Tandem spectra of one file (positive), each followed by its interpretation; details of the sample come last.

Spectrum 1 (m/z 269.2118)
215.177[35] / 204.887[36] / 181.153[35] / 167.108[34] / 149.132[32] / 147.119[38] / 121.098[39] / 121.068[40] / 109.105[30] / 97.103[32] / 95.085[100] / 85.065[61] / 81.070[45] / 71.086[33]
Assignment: Ion formula probably C16H29O3+. Confidence 0.57. Elutes at 15.0 min.
Assigned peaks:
71.086: C5H11+
81.070: C6H9+
85.065: C5H9O+
95.085: C7H11+
149.132: C11H17+
215.177: C16H23+

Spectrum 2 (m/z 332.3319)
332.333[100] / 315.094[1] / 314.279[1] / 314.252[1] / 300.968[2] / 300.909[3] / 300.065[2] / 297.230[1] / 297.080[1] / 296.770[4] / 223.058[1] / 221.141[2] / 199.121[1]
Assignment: Ion formula probably C23H42N+. A better scan would help confirm this. Elutes at 15.0 min.

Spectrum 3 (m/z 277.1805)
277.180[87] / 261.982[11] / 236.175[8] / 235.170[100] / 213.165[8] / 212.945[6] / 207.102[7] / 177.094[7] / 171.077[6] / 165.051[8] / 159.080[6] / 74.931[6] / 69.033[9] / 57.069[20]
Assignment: Ion formula probably C17H25O3+. Confidence 0.71. Elutes at 15.1 min.
Assigned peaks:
57.069: C4H9+
69.033: C4H5O+
159.080: C11H11O+
207.102: C12H15O3+
213.165: C16H21+
235.170: C15H23O2+
277.180: C17H25O3+ precursor

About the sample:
Organism: Mus musculus
Acquired on: 6545 Q-TOF LC/MS
Study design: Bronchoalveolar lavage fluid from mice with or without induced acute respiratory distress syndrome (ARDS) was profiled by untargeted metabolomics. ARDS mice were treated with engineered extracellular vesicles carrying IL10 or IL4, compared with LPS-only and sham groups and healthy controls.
Treatment: LPS ARDS plus IL4 engineered EVs
Latitude and longitude as deposited: 40.00 N, 83.02 W
Health: ARDS model
Material: bronchoalveolar lavage fluid
Extract: chloroform-methanol-water (1:3:1)
Dataset: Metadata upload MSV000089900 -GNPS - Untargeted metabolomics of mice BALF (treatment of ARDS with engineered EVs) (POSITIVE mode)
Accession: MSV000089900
